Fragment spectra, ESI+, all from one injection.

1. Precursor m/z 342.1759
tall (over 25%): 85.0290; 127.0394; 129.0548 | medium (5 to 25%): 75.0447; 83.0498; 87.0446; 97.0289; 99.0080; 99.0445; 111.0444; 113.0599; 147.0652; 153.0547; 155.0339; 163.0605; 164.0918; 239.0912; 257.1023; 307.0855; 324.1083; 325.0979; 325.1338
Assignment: C13H28NO9+; most likely C13H24O9 as [M+NH4]+. No structure assigned. Class: Organooxygen compounds. (p = 0.88). It comes off at 105 s.
Assigned peaks: m/z 75.0447 C3H7O2+; m/z 83.0498 C5H7O+; m/z 85.0290 C4H5O2+; m/z 87.0446 C4H7O2+; m/z 97.0289 C5H5O2+; m/z 99.0080 C4H3O3+; m/z 99.0445 C5H7O2+; m/z 111.0444 C6H7O2+; m/z 113.0599 C6H9O2+; m/z 127.0394 C6H7O3+; m/z 129.0548 C6H9O3+; m/z 147.0652 C6H11O4+; m/z 153.0547 C8H9O3+; m/z 155.0339 C7H7O4+; m/z 163.0605 C6H11O5+; m/z 164.0918 C6H14NO4+; m/z 239.0912 C12H15O5+; m/z 257.1023 C12H17O6+ (CH11NO3 lost)

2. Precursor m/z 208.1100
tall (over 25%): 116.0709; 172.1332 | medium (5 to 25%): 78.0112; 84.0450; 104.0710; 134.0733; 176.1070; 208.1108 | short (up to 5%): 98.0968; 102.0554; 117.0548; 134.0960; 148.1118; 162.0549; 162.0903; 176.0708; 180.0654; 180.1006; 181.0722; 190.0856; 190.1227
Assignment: Neutral losses: HCl to 172.1332. Small ions: 116.0709 C5H10NO2+, 104.0710 C4H10NO2+, 84.0450 C4H6NO+. Often a marker: 84.0450 (glutamate or glutamine fragment); isomers are possible. Tentative formulas, best first: C9H19ClNO2+, score 0.10. It comes off at 190 s.

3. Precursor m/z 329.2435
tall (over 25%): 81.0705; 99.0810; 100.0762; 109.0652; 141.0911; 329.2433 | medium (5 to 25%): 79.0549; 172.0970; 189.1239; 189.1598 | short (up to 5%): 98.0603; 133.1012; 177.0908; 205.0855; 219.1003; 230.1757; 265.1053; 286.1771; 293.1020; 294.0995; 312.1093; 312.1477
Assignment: C17H33N2O4+; most likely C17H32N2O4 as [M+H]+. No structure assigned. (p = 0.72). It comes off at 195 s.
Assigned peaks: m/z 79.0549 C6H7+; m/z 81.0705 C6H9+; m/z 99.0810 C6H11O+; m/z 100.0762 C5H10NO+; m/z 109.0652 C7H9O+; m/z 141.0911 C8H13O2+; m/z 172.0970 C8H14NO3+; m/z 189.1239 C8H17N2O3+; m/z 189.1598 C9H21N2O2+; m/z 329.2433 precursor

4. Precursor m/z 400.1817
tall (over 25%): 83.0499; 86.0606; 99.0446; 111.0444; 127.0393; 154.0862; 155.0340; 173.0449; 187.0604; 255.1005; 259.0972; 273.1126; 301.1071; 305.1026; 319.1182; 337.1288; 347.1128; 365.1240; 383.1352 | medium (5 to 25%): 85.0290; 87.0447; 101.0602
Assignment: Small ions: 127.0393 C6H7O3+, 111.0444 C6H7O2+, 101.0602 C5H9O2+, 99.0446 C5H7O2+, 87.0447 C4H7O2+, 86.0606 C4H8NO+, 85.0290 C4H5O2+, 83.0499 C5H7O+. It comes off at 202 s.

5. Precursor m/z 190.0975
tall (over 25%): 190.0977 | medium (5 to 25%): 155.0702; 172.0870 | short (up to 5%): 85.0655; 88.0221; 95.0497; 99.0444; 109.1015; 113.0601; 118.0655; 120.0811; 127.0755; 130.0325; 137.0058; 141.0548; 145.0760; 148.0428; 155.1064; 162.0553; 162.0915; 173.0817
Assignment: Composition C10H12N3O+; not identified further. It comes off at 220 s.

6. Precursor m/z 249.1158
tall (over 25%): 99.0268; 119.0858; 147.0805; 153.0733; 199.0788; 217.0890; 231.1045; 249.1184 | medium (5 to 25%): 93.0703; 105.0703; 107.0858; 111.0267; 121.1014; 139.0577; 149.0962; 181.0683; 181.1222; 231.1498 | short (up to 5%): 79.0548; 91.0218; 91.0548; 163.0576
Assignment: Small ions: 121.1014 C9H13+, 119.0858 C9H11+, 107.0858 C8H11+, 105.0703 C8H9+, 93.0703 C7H9+. It comes off at 223 s.

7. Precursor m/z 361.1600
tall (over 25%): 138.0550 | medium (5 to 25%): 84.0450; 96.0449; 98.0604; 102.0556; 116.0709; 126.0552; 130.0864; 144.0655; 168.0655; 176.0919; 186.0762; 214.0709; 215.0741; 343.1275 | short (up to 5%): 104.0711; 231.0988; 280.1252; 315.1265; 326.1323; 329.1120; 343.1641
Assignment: Ion formula probably C15H25N2O8+. (p = 0.62). It comes off at 224 s.
Ranked candidates: COC(=O)C(C)NC(=O)C(C)OC1C(O)C2COC(O2)C1NC(C)=O as [M+H]+ (in silico), p=9%; COC(=O)C(C)NC(=O)C(C)OC1C(O)C(CO)OC(O)C1NC(C)=O as [M+H-H2O]+ (in silico), p=4%; something else, p=87%
Assigned peaks: m/z 84.0450 C4H6NO+; m/z 96.0449 C5H6NO+; m/z 98.0604 C5H8NO+; m/z 102.0556 C4H8NO2+; m/z 104.0711 C4H10NO2+; m/z 116.0709 C5H10NO2+; m/z 126.0552 C6H8NO2+; m/z 130.0864 C6H12NO2+; m/z 138.0550 C7H8NO2+; m/z 144.0655 C6H10NO3+; m/z 168.0655 C8H10NO3+; m/z 176.0919 C7H14NO4+; m/z 186.0762 C8H12NO4+; m/z 214.0709 C9H12NO5+

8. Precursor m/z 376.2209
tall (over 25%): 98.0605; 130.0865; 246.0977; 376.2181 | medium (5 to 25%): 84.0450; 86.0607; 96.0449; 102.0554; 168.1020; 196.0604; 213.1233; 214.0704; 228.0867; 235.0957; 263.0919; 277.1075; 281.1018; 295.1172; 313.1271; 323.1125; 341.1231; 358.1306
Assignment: Small ions: 130.0865 C6H12NO2+, 102.0554 C4H8NO2+, 98.0605 C5H8NO+, 96.0449 C5H6NO+, 86.0607 C4H8NO+, 84.0450 C4H6NO+. Often a marker: 84.0450 (glutamate or glutamine fragment); isomers are possible. It comes off at 226 s.

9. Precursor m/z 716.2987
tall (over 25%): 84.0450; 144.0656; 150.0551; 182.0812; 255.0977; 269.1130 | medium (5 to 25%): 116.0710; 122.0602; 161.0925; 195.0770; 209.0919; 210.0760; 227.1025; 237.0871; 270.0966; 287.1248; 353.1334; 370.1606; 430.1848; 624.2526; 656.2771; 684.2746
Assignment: Ion formula probably C30H46N5O15+. (p = 0.54). It comes off at 271 s.
Assigned peaks: m/z 84.0450 C4H6NO+; m/z 116.0710 C5H10NO2+; m/z 122.0602 C7H8NO+; m/z 144.0656 C6H10NO3+; m/z 150.0551 C8H8NO2+; m/z 161.0925 C6H13N2O3+; m/z 182.0812 C9H12NO3+; m/z 195.0770 C9H11N2O3+; m/z 209.0919 C10H13N2O3+; m/z 210.0760 C10H12NO4+; m/z 227.1025 C10H15N2O4+; m/z 237.0871 C11H13N2O4+; m/z 255.0977 C11H15N2O5+; m/z 269.1130 C12H17N2O5+; m/z 287.1248 C12H19N2O6+; m/z 624.2526 C27H38N5O12+ (C3H8O3 lost); m/z 656.2771 C28H42N5O13+ (C2H4O2 lost); m/z 684.2746 C29H42N5O14+ (CH4O lost)

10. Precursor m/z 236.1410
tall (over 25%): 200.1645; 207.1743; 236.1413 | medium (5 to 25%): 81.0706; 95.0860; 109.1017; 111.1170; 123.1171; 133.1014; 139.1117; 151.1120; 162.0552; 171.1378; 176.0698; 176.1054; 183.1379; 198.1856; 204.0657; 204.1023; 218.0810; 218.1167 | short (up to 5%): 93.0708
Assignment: Neutral losses: HCl to 200.1645. Small ions: 151.1120 C10H15O+, 133.1014 C10H13+, 123.1171 C9H15+, 111.1170 C8H15+, 109.1017 C8H13+, 95.0860 C7H11+, 81.0706 C6H9+. It comes off at 320 s.

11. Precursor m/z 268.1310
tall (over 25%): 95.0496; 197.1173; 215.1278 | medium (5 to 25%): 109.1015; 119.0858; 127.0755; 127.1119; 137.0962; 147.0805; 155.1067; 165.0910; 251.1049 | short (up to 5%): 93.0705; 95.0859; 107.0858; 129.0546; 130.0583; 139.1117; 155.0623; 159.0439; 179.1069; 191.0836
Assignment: C12H23KNO3+; most likely C12H23NO3 as [M+K]+. No structure assigned. This ion alone may not settle the call. (p = 0.70). It comes off at 447 s.
Assigned peaks: m/z 95.0496 C6H7O+; m/z 109.1015 C8H13+; m/z 119.0858 C9H11+; m/z 127.0755 C7H11O2+; m/z 127.1119 C8H15O+; m/z 137.0962 C9H13O+; m/z 147.0805 C10H11O+; m/z 155.1067 C9H15O2+; m/z 165.0910 C10H13O2+; m/z 179.1069 C11H15O2+ (CH8KNO lost); m/z 197.1173 C11H17O3+ (CH6KN lost); m/z 251.1049 C12H20KO3+ (NH3 lost)

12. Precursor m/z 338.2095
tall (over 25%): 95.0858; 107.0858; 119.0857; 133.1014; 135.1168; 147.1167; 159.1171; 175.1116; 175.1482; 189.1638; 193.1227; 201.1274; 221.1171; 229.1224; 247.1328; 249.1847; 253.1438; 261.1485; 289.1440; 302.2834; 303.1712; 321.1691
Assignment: Small ions: 159.1171 C12H15+, 147.1167 C11H15+, 135.1168 C10H15+, 133.1014 C10H13+, 119.0857 C9H11+, 107.0858 C8H11+, 95.0858 C7H11+. It comes off at 589 s.

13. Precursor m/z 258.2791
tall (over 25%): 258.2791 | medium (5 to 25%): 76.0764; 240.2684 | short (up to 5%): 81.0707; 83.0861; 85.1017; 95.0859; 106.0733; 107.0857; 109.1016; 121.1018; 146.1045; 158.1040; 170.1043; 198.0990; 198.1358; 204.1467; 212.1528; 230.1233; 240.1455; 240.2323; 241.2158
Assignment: C16H36NO+; most likely C16H35NO as [M+H]+. No structure assigned. (p = 0.74). It comes off at 599 s.
Ranked candidates for C16H35NO [M+H]+: CCCCCCCCCCCC(C)NCCCO (in silico), p=12%; CCCCCCCCCCCC(C)NCC(C)O (in silico), p=6%; something else, p=82%
Assigned peaks: m/z 76.0764 C3H10NO+; m/z 81.0707 C6H9+; m/z 83.0861 C6H11+; m/z 85.1017 C6H13+; m/z 95.0859 C7H11+; m/z 109.1016 C8H13+; m/z 240.2684 C16H34N+ (H2O lost); m/z 258.2791 precursor

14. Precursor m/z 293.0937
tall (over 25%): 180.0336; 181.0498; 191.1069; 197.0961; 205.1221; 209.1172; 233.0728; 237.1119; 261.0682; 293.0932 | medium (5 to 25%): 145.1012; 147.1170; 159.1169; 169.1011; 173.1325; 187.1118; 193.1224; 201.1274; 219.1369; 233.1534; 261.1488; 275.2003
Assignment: Neutral losses: CH4O to 261.0682, C2H4O2 to 233.0728. Small ions: 173.1325 C13H17+, 169.1011 C13H13+, 159.1169 C12H15+, 147.1170 C11H15+, 145.1012 C11H13+. Tentative formulas, best first: C15H18O4P+, score 0.09. It comes off at 610 s.

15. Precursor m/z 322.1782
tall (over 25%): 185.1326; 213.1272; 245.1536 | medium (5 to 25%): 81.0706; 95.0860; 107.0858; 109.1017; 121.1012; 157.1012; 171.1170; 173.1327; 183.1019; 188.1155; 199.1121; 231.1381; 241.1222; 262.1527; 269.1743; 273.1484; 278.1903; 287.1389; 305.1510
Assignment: Neutral losses: CO2 to 278.1903. Small ions: 173.1327 C13H17+, 171.1170 C13H15+, 157.1012 C12H13+, 121.1012 C9H13+, 109.1017 C8H13+, 107.0858 C8H11+, 95.0860 C7H11+, 81.0706 C6H9+. It comes off at 614 s.

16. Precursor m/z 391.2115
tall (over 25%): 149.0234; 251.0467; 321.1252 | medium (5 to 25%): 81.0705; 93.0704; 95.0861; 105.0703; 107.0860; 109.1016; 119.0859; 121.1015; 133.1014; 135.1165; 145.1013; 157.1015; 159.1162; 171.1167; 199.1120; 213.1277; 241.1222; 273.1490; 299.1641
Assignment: C22H31O6+; most likely C22H30O6 as [M+H]+. No structure assigned. (p = 0.82). It comes off at 634 s.
Assigned peaks: m/z 81.0705 C6H9+; m/z 93.0704 C7H9+; m/z 95.0861 C7H11+; m/z 105.0703 C8H9+; m/z 107.0860 C8H11+; m/z 109.1016 C8H13+; m/z 119.0859 C9H11+; m/z 121.1015 C9H13+; m/z 133.1014 C10H13+; m/z 135.1165 C10H15+; m/z 145.1013 C11H13+; m/z 149.0234 C8H5O3+; m/z 157.1015 C12H13+; m/z 171.1167 C13H15+; m/z 199.1120 C14H15O+; m/z 213.1277 C15H17O+; m/z 241.1222 C16H17O2+; m/z 273.1490 C17H21O3+; m/z 299.1641 C19H23O3+ (C3H8O3 lost)

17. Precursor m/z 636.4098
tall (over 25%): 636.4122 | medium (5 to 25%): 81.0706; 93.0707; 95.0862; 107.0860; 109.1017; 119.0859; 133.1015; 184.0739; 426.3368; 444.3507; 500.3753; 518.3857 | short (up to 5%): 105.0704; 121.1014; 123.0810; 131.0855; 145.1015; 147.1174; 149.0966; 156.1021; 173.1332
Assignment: Tentative formulas, best first: C35H58NO9+, score 0.71. Under C35H58NO9+: assigned ions: 518.3857 C31H52NO5+, 500.3753 C31H50NO4+, 444.3507 C28H46NO3+, 426.3368 C28H44NO2+, 173.1332 C13H17+, 156.1021 C8H14NO2+, 149.0966 C10H13O+, 147.1174 C11H15+, 145.1015 C11H13+, 133.1015 C10H13+, 131.0855 C10H11+, 123.0810 C8H11O+, 121.1014 C9H13+, 119.0859 C9H11+, 109.1017 C8H13+, 107.0860 C8H11+, 105.0704 C8H9+, 95.0862 C7H11+, 93.0707 C7H9+, 81.0706 C6H9+. It comes off at 644 s.

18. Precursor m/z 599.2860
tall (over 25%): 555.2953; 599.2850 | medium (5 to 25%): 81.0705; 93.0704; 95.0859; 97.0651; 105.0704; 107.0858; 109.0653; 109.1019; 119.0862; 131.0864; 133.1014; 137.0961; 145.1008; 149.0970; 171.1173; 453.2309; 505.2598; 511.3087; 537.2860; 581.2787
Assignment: Tentative formulas, best first: C33H43O10+, score 0.87. The first would be C33H42O10 as [M+H]+. Under C33H43O10+: peaks explained: 581.2787 C33H41O9+, 555.2953 C32H43O8+, 537.2860 C32H41O7+, 511.3087 C31H43O6+, 505.2598 C31H37O6+, 171.1173 C13H15+, 149.0970 C10H13O+, 145.1008 C11H13+, 137.0961 C9H13O+, 133.1014 C10H13+, 131.0864 C10H11+, 119.0862 C9H11+, 109.1019 C8H13+, 109.0653 C7H9O+, 107.0858 C8H11+, 105.0704 C8H9+, 97.0651 C6H9O+, 95.0859 C7H11+, 93.0704 C7H9+, 81.0705 C6H9+. It comes off at 648 s.

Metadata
Source given for the study: environmental samples
Acquired on: Q Exactive
Preparation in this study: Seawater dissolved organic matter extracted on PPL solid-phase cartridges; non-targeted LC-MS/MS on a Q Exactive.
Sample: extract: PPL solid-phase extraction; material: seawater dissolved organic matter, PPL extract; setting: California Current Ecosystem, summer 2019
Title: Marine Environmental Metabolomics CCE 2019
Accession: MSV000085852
